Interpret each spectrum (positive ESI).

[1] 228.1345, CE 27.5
strong	84.056 [C3H6N3+ (loss of C7H12O3)],96.056 [C4H6N3+ (loss of C6H12O3)],210.160,228.135 [C10H18N3O3+ precursor]
weak	55.055 [C4H7+ (loss of C6H11N3O3)],60.057,81.071 [C6H9+ (loss of C4H9N3O3)],83.050 [C5H7O+ (loss of C5H11N3O2)],93.070,95.050 [C6H7O+ (loss of C4H11N3O2)],98.072,105.070 [C8H9+ (loss of C2H9N3O3)],110.072 [C5H8N3+ (loss of C5H10O3)],111.080,122.097,133.065,136.087 [C7H10N3+ (loss of C3H8O3)],150.091 [C9H12NO+ (loss of CH6N2O2)],154.097 [C7H12N3O+ (loss of C3H6O2)],164.118 [C9H14N3+ (loss of CH2O2 + H2O)],192.113 [C10H14N3O+ (loss of 2 H2O)],192.150,210.125 [C10H16N3O2+ (loss of H2O)]
What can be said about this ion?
Ion C10H18N3O3+, likely [M+H]+ of C10H17N3O3; structure open. Estimated probability 0.84.

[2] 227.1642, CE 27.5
strong	71.050 [C4H7O+ (loss of C9H16O2)],81.071 [C6H9+ (loss of C7H14O3)],95.086 [C7H11+ (loss of C6H12O3)],107.086 [C8H11+ (loss of C5H12O3)],135.081,167.070,184.100
weak	67.055 [C5H7+ (loss of C8H16O3)],69.071,79.055 [C6H7+ (loss of C7H16O3)],93.070 [C7H9+ (loss of C6H14O3)],97.102 [C7H13+ (loss of C6H10O3)],113.964,117.070 [C9H9+ (loss of C4H14O3)],135.117 [C10H15+ (loss of C3H8O3)],149.133 [C11H17+ (loss of C2H6O3)],159.117 [C12H15+ (loss of CH8O3)],163.018,163.076,167.107 [C10H15O2+ (loss of C3H8O)],177.055,181.029,211.799,222.955
Annotation?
Ion C13H23O3+, likely [M+H]+ of C13H22O3; structure open. Estimated probability 0.75.

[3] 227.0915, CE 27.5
strong	73.029 [C3H5O2+ (loss of C8H10O3)],140.047 [C7H8O3+•],155.070 [C8H11O3+ (*c1cc(OC)c(O)c(OC)c1)],181.050 [C9H9O4+ (loss of C2H6O)]
weak	55.019 [C3H3O+ (loss of C8H12O4)],95.050,123.044 [C7H7O2+ (loss of C4H8O3)],209.081 [C11H13O4+ (loss of H2O)],227.091 [C11H15O5+ precursor]
Which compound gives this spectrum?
Likely COc1cc(C(=O)CCO)cc(OC)c1O (C11H14O5, [M+H]+). Estimated probability 0.73.
Chance of each structure for C11H14O5 [M+H]+: 0.73 COc1cc(C(=O)CCO)cc(OC)c1O; 0.27 other

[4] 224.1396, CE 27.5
strong	84.056 [C3H6N3+ (loss of C8H12O2)],131.073 [C9H9N+•],224.140 [C11H18N3O2+ precursor]
weak	58.066 [C3H8N+ (loss of C8H10N2O2)],59.074,60.056,83.074,85.064,91.055 [C7H7+ (loss of C4H11N3O2)],93.070 [C7H9+ (loss of C4H9N3O2)],95.086 [C7H11+ (loss of C4H7N3O2)],107.086,110.072 [C5H8N3+ (loss of C6H10O2)],119.086 [C9H11+ (loss of C2H7N3O2)],125.095,126.128 [C8H16N+ (loss of C3H2N2O2)],136.112 [C9H14N+ (loss of C2H4N2O2)],147.081 [C10H11O+ (loss of CH7N3O)],164.107 [C10H14NO+ (loss of CH4N2O)],165.092,178.135 [C10H16N3+ (loss of CH2O2)],182.118 [C10H16NO2+ (loss of CH2N2)],206.129 [C11H16N3O+ (loss of H2O)]
Best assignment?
Ion C11H18N3O2+, likely [M+H]+ of C11H17N3O2; structure open. Estimated probability 0.77.

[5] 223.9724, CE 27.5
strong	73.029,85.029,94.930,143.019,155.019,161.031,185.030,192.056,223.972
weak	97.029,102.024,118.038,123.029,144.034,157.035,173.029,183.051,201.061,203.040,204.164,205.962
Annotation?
Losses from the precursor: C5H7NO3 to 94.930.

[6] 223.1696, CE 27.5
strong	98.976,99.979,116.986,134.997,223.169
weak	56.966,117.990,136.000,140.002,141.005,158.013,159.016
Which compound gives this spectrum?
Ion formula probably C14H23O2+. This spectrum alone may not be enough to confirm it. Some main peaks are unassigned, so the spectrum may be mixed.

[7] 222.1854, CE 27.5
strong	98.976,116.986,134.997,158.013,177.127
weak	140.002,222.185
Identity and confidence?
Ion formula probably C14H24NO+. Some main peaks are unassigned, so the spectrum may be mixed.

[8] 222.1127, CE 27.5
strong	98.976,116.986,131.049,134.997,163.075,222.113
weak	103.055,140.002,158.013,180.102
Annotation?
Ion formula probably C12H16NO3+. This spectrum alone may not be enough to confirm it. Some main peaks are unassigned, so the spectrum may be mixed.

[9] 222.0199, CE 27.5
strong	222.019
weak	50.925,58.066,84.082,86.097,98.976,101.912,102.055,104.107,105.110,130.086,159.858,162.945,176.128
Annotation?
Ion formula probably C5H13KNO4S+. This spectrum alone may not be enough to confirm it.

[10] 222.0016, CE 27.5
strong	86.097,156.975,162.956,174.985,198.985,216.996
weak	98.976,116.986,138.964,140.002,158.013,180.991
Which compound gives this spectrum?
Reads as inorganic or metal-containing ion. Estimated probability 0.80.

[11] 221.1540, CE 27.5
strong	119.086 [C9H11+ (loss of C5H10O2)],161.133 [C12H17+ (loss of C2H4O2)],175.148 [C13H19+ (loss of CH2O2)],185.133 [C14H17+ (loss of 2 H2O)],203.143 [C14H19O+ (loss of H2O)],221.154 [C14H21O2+ precursor]
weak	51.013,79.055 [C6H7+ (loss of C8H14O2)],81.071 [C6H9+ (loss of C8H12O2)],91.055 [C7H7+ (loss of C7H14O2)],93.071 [C7H9+ (loss of C7H12O2)],97.066 [C6H9O+ (loss of C8H12O)],107.086 [C8H11+ (loss of C6H10O2)],121.102 [C9H13+ (loss of C5H8O2)],133.101 [C10H13+ (loss of C4H8O2)],137.082,137.097 [C9H13O+ (loss of C5H8O)],209.136
Annotation?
Ion C14H21O2+, likely [M+H]+ of C14H20O2; structure open. Estimated probability 0.79.

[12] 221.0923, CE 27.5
strong	130.065 [C9H8N+ (loss of C2H5NO3)],132.045 [C8H6NO+ (loss of C3H7NO2)],157.076 [C10H9N2+ (loss of CH2O2 + H2O)],158.060 [C10H8NO+ (loss of CH5NO2)],175.087 [C10H11N2O+ (loss of CH2O2)],203.082 [C11H11N2O2+ (loss of H2O)],221.092 [C11H13N2O3+ precursor]
weak	94.066,148.076,204.065 [C11H10NO3+ (loss of NH3)]
What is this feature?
[M+H]+ of C11H12N2O3; best candidate, uncertain: Oxindolylalanine, NC(CC1C(=O)Nc2ccccc21)C(=O)O. Estimated probability 0.64.
Chance of each structure for C11H12N2O3 [M+H]+: 0.64 Oxindolylalanine, NC(CC1C(=O)Nc2ccccc21)C(=O)O; 0.04 O=C(O)C1CC2c3ccccc3NOC2N1; 0.04 2-(3-amino-2-oxo-3,4-dihydro-1H-quinolin-4-yl)acetic acid, NC1C(=O)Nc2ccccc2C1CC(=O)O; 0.03 O=C(O)C1CC2(O)c3ccccc3NC2N1; 0.25 other

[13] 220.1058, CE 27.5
strong	117.043 [C5H6N2Na+ (loss of C4H9NO2)],133.037 [C5H6N2NaO+ (loss of C4H9NO)],146.069 [C6H9N3Na+ (loss of C3H6O2)],161.092,220.106 [C9H15N3NaO2+ precursor]
weak	138.103 [C7H12N3+ (loss of C2H3NaO2)],160.085 [C7H11N3Na+ (loss of C2H4O2)],176.116 [C8H15N3Na+ (loss of CO2)]
Best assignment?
[M+Na]+ of C9H15N3O2; best candidate, uncertain: Hercynine, C[N+](C)(C)C(Cc1cnc[nH]1)C(=O)[O-]. Estimated probability 0.58.
Chance of each structure for C9H15N3O2 [M+Na]+: 0.58 Hercynine, C[N+](C)(C)C(Cc1cnc[nH]1)C(=O)[O-]; 0.42 other

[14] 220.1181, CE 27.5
strong	90.056 [C3H8NO2+ (loss of C6H10O3)],95.061,124.076 [C7H10NO+ (loss of C2H8O4)],163.039,176.118,184.097 [C9H14NO3+ (loss of 2 H2O)],202.108 [C9H16NO4+ (loss of H2O)],220.118 [C9H18NO5+ precursor]
weak	57.071,70.029,72.045 [C3H6NO+ (loss of C6H12O4)],73.029 [C3H5O2+ (loss of C6H13NO3)],82.066 [C5H8N+ (loss of C4H10O5)],85.065 [C5H9O+ (loss of C4H9NO4)],94.066 [C6H8N+ (loss of C3H10O5)],98.024 [C4H4NO2+ (loss of C5H14O3)],103.076 [C5H11O2+ (*C(O)C(C)(C)CO)],116.035 [C4H6NO3+ (*C(=O)NCCC(=O)O)],142.086 [C7H12NO2+ (loss of C2H6O3)]
Annotation?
Likely pantothenic acid, CC(C)(CO)C(O)C(=O)NCCC(=O)O (C9H17NO5, [M+H]+). Estimated probability 0.89.
Chance of each structure for C9H17NO5 [M+H]+: 0.89 pantothenic acid, CC(C)(CO)C(O)C(=O)NCCC(=O)O; 0.11 other

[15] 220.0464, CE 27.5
strong	220.046 [C8H14NO2S2+ precursor]
weak	58.996 [C2H3S+ (loss of C6H11NO2S)],59.991 [CH2NS+ (loss of C7H12O2S)],86.991 [C3H3OS+ (loss of C5H11NOS)],88.022 [C3H6NS+ (loss of C5H8O2S)],90.056 [C3H8NO2+ (loss of C5H6S2)],105.001 [C3H5O2S+ (loss of C5H9NS)],105.034 [C7H5O+ (loss of CH9NOS2)],116.053 [C5H10NS+ (loss of C3H4O2S)],133.032 [C5H9O2S+ (loss of C3H5NS)],160.120,163.983 [C4H6NO2S2+ (loss of C4H8)],175.071,179.034,190.094,192.015 [C6H10NO2S2+ (loss of C2H4)],202.095
Which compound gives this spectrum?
Ion C8H14NO2S2+, likely [M+H]+ of C8H13NO2S2; structure open. Estimated probability 0.72.

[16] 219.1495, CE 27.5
strong	131.049 [C9H7O+ (loss of C4H12N2)],202.123 [C13H16NO+ (loss of NH3)]
weak	72.082 [C4H10N+ (loss of C9H9NO)],103.055 [C8H7+ (loss of C5H12N2O)],219.150 [C13H19N2O+ precursor]
Best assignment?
[M+H]+ of C13H18N2O; best candidate, uncertain: Cinnamoyl putrescin, NCCCCNC(=O)C=Cc1ccccc1. Estimated probability 0.67.
Chance of each structure for C13H18N2O [M+H]+: 0.67 Cinnamoyl putrescin, NCCCCNC(=O)C=Cc1ccccc1; 0.33 other

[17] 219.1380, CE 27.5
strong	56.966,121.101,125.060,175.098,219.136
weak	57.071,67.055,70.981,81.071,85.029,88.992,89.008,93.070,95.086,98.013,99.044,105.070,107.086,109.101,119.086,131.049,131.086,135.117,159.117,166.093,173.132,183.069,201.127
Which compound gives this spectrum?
Formula candidates: C14H19O2+ (48% of fragment height). Under C14H19O2+: fragment formulas: 201.127 C14H17O+, 173.132 C13H17+, 159.117 C12H15+, 135.117 C10H15+, 131.086 C10H11+, 131.049 C9H7O+, 125.060 C7H9O2+, 121.101 C9H13+, 119.086 C9H11+, 109.101 C8H13+, 107.086 C8H11+, 105.070 C8H9+, 99.044 C5H7O2+, 95.086 C7H11+, 93.070 C7H9+, 85.029 C4H5O2+, 81.071 C6H9+, 67.055 C5H7+, 57.071 C4H9+.

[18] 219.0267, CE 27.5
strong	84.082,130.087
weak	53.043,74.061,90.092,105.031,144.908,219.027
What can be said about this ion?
Low-mass fragments fit 74.061 C3H8NO+.

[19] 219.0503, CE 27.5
strong	71.014 [C3H3O2+ (loss of C5H8O5)],75.045 [C3H7O2+ (loss of C5H4O5)],103.040 [C4H7O3+ (loss of C4H4O4)],159.029 [C6H7O5+ (loss of C2H4O2)],176.071
weak	55.019,60.045,61.029 [C2H5O2+ (loss of C6H6O5)],72.081,86.097,87.045 [C4H7O2+ (loss of C4H4O5)],89.024 [C3H5O3+ (loss of C5H6O4)],120.081,130.065,131.034 [C5H7O4+ (loss of C3H4O3)],144.081,146.060,158.060,173.107,174.055,178.050,187.024 [C7H7O6+ (loss of CH4O)],201.139,219.050 [C8H11O7+ precursor]
Which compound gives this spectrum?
Ion C8H11O7+, likely [M+H]+ of C8H10O7; structure open. Estimated probability 0.72.

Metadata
Source given for the study: Selaginella moellendorffii
MS platform: Q Exactive
Title: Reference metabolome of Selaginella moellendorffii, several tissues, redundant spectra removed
